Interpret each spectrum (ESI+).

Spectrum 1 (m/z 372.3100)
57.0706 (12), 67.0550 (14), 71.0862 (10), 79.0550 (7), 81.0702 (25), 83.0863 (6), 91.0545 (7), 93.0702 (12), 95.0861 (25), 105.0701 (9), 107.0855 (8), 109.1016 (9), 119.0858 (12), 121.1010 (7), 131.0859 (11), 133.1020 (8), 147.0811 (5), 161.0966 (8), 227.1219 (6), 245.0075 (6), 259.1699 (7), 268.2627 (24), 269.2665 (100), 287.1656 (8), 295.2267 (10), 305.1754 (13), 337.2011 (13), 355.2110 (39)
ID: Tentative composition C21H42NO4+. A better scan would help confirm this. Observed at 5.9 min.

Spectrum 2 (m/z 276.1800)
55.0549 (21, C4H7+), 55.9352 (92), 56.9656 (22), 60.0812 (16, C3H10N+), 72.9378 (24), 79.0549 (20, C6H7+), 90.9479 (26), 91.0549 (41, C7H7+), 105.0704 (35, C8H9+), 107.0858 (38, C8H11+), 114.9113 (17), 133.0650 (38, C9H9O+), 135.0805 (100, C9H11O+), 165.9708 (32), 185.0262 (16), 216.9062 (18), 252.8735 (17)
ID: Tentative composition C13H26NO5+. A better scan would help confirm this. Observed at 5.9 min.

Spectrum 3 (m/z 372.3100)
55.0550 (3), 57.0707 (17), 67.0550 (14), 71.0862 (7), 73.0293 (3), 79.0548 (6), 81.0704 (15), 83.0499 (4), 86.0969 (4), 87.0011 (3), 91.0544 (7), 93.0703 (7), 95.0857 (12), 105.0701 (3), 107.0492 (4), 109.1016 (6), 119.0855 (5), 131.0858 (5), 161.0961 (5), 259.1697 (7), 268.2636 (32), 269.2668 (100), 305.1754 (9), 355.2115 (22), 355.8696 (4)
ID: Tentative composition C21H42NO4+. A better scan would help confirm this. Observed at 5.9 min.

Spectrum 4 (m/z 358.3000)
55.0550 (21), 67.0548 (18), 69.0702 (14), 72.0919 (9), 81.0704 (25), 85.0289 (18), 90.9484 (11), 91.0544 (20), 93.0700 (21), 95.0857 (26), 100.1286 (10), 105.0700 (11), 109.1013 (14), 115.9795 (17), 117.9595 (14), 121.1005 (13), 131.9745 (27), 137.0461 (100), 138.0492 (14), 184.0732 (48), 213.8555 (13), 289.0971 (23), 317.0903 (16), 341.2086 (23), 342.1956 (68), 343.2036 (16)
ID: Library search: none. No confident formula. By mass alone: 109.1013 C8H13+, 105.0700 C8H9+, 95.0857 C7H11+, 93.0700 C7H9+, 91.0544 C7H7+, 85.0289 C4H5O2+, 81.0704 C6H9+, 69.0702 C5H9+, 67.0548 C5H7+, 55.0550 C4H7+. Observed at 5.9 min.

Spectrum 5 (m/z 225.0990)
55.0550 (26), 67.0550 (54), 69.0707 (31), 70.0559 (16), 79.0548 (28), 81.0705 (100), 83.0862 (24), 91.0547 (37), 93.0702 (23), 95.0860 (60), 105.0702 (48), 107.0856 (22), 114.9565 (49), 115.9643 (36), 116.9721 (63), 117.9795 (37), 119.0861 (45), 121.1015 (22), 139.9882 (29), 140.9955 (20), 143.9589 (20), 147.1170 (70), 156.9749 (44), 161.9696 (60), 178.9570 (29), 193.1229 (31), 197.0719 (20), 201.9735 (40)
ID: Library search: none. No confident formula. By mass alone: 121.1015 C9H13+, 119.0861 C9H11+, 107.0856 C8H11+, 105.0702 C8H9+, 95.0860 C7H11+, 93.0702 C7H9+, 91.0547 C7H7+, 83.0862 C6H11+, 81.0705 C6H9+, 79.0548 C6H7+, 69.0707 C5H9+, 67.0550 C5H7+, 55.0550 C4H7+. Observed at 5.9 min.

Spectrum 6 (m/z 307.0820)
55.0550 (26, C4H7+), 57.0704 (48, C4H9+), 57.9354 (55), 59.0499 (24, C3H7O+), 67.0549 (64, C5H7+), 69.0705 (30, C5H9+), 70.0474 (45), 70.0507 (20), 71.0861 (20), 79.0548 (55, C6H7+), 81.0706 (54, C6H9+), 91.0544 (49, C7H7+), 93.0704 (60, C7H9+), 95.0497 (17, C6H7O+), 95.0860 (25, C7H11+), 105.0699 (21, C8H9+), 107.0857 (25, C8H11+), 119.0856 (29, C9H11+), 121.0647 (17, C8H9O+), 121.1017 (22), 131.0855 (22, C10H11+), 199.8906 (25), 255.8812 (100), 275.1644 (54), 275.2007 (26), 278.8970 (16), 283.8749 (62), 289.1791 (18)
ID: Tentative composition C15H15O7+. The call may need more than this one scan. Observed at 5.9 min.

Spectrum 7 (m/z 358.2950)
55.0551 (25, C4H7+), 57.0707 (16, C4H9+), 67.0549 (70, C5H7+), 69.0704 (23, C5H9+), 79.0548 (39, C6H7+), 81.0705 (100, C6H9+), 85.0289 (21, C4H5O2+), 85.0653 (14, C5H9O+), 86.0969 (14, C5H12N+), 91.0546 (48, C7H7+), 93.0703 (50, C7H9+), 95.0860 (61, C7H11+), 96.0893 (22), 105.0704 (41, C8H9+), 107.0495 (14, C7H7O+), 107.0860 (46, C8H11+), 109.1011 (36, C8H13+), 119.0856 (20, C9H11+), 121.1015 (24, C9H13+), 131.9745 (14), 133.1016 (20, C10H13+), 135.1167 (14, C10H15+), 137.0459 (79), 138.0496 (23), 147.1168 (22, C11H15+), 184.0732 (25), 341.2079 (41), 342.1971 (68)
ID: Tentative composition C20H40NO4+. A better scan would help confirm this. Observed at 5.9 min.

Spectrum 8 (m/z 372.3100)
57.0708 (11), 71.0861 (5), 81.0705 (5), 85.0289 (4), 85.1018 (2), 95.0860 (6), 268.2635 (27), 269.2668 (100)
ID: Tentative composition C21H42NO4+. A better scan would help confirm this. Observed at 5.9 min.

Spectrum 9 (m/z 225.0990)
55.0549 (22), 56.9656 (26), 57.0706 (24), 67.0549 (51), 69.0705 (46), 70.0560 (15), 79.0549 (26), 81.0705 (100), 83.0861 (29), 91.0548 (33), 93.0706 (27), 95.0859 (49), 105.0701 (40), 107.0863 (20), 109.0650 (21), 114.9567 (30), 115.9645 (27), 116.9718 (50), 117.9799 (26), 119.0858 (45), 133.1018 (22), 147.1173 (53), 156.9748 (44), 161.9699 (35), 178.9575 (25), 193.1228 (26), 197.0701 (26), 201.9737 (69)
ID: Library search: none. No confident formula. By mass alone: 133.1018 C10H13+, 119.0858 C9H11+, 107.0863 C8H11+, 105.0701 C8H9+, 95.0859 C7H11+, 93.0706 C7H9+, 91.0548 C7H7+, 83.0861 C6H11+, 81.0705 C6H9+, 79.0549 C6H7+, 69.0705 C5H9+, 67.0549 C5H7+, 57.0706 C4H9+, 55.0549 C4H7+. Observed at 5.9 min.

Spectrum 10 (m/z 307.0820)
57.0706 (42, C4H9+), 57.9356 (18), 67.0549 (16, C5H7+), 70.0491 (16), 71.0861 (26), 79.0549 (9, C6H7+), 81.0704 (15, C6H9+), 83.0859 (6), 89.0603 (100, C4H9O2+), 91.0547 (8, C7H7+), 93.0703 (15, C7H9+), 95.0860 (14, C7H11+), 97.0651 (5, C6H9O+), 105.0703 (5, C8H9+), 111.0807 (5, C7H11O+), 117.0703 (4, C9H9+), 131.0854 (6, C10H11+), 133.0861 (38), 145.1010 (5, C11H13+), 147.1175 (6), 151.1109 (5), 159.0791 (5), 195.1228 (55), 199.8918 (4), 255.8811 (18), 275.2011 (15), 283.8761 (15), 289.1808 (5)
ID: Tentative composition C15H15O7+. The call may need more than this one scan. Observed at 5.9 min.

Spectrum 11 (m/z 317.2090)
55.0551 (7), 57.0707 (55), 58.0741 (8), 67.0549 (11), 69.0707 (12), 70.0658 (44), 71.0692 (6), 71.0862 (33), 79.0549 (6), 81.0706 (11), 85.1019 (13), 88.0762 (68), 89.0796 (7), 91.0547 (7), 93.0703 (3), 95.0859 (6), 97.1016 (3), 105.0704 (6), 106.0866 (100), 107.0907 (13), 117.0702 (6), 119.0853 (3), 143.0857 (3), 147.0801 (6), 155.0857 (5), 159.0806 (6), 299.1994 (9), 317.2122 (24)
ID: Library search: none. Candidate ion formulas, none certain: C15H29N2O5+, score 0.52. If right, neutral C15H28N2O5, [M+H]+. Under C15H29N2O5+: peaks explained: 299.1994 C15H27N2O4+, 159.0806 C11H11O+, 155.0857 C12H11+, 147.0801 C10H11O+, 117.0702 C9H9+, 106.0866 C4H12NO2+, 105.0704 C8H9+, 95.0859 C7H11+, 91.0547 C7H7+, 88.0762 C4H10NO+, 85.1019 C6H13+, 81.0706 C6H9+, 79.0549 C6H7+, 71.0862 C5H11+, 70.0658 C4H8N+, 69.0707 C5H9+, 67.0549 C5H7+, 57.0707 C4H9+, 55.0551 C4H7+. Observed at 5.9 min.

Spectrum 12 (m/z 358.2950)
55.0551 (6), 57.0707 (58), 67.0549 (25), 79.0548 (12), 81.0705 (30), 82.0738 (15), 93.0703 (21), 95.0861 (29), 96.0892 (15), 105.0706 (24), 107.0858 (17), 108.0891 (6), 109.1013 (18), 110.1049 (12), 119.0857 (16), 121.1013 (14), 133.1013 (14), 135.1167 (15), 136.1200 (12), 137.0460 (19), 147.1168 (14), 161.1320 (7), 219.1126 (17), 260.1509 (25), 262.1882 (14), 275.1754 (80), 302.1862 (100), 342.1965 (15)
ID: Tentative composition C20H40NO4+. A better scan would help confirm this. Observed at 5.9 min.

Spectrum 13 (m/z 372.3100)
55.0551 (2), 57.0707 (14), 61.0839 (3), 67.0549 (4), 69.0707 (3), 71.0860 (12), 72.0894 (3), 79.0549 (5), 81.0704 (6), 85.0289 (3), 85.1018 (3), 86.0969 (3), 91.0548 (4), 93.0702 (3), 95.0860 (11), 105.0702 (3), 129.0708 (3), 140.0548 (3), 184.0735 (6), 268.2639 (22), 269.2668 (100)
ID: Composition C21H42NO4+; not identified further. A better scan would help confirm this. Observed at 5.9 min.

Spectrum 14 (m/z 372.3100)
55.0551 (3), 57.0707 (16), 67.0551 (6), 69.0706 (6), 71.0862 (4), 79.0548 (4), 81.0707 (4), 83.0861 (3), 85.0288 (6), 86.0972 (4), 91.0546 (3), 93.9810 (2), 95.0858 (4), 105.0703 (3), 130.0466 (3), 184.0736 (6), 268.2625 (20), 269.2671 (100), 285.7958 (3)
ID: Composition C21H42NO4+; not identified further. A better scan would help confirm this. Observed at 5.9 min.

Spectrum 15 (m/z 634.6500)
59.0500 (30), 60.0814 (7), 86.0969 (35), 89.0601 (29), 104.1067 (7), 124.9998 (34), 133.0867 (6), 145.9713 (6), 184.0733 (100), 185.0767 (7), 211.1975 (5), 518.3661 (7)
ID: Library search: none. No confident formula. By mass alone: 104.1067 C5H14NO+, 89.0601 C4H9O2+, 86.0969 C5H12N+, 60.0814 C3H10N+, 59.0500 C3H7O+. Observed at 5.9 min.

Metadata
Organism or sample type: Papio
MS platform: Q Exactive
Preparation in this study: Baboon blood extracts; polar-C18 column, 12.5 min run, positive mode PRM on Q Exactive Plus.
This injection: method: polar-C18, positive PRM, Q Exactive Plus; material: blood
Study: Massive UTEP BB Pos PRM 04192019
